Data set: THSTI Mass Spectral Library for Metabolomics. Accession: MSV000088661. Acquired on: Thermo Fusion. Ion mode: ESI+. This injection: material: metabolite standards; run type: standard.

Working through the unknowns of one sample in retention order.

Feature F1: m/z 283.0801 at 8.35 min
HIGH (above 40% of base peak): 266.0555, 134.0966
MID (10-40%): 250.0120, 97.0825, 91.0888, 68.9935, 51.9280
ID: Tentative composition C12H12N4NaO3+. This ion alone may not settle the call.

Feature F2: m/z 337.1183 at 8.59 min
HIGH (above 40% of base peak): 146.0601 [C9H8NO+]
MID (10-40%): 218.9056
LOW (below 10%): 308.9022, 296.9752, 295.0678, 270.9964, 176.0727, 88.9732, 54.9505
ID: Tentative composition C19H17N2O4+. Estimated probability 0.71.

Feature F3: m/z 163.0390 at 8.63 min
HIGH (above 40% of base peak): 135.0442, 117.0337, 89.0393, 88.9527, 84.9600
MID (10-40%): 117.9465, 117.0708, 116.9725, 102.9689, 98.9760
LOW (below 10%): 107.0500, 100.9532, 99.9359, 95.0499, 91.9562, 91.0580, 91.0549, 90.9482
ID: Likely formula C9H6O3 ([M+H]+, ion C9H7O3+). Much of the strong signal is not assigned to this ion.
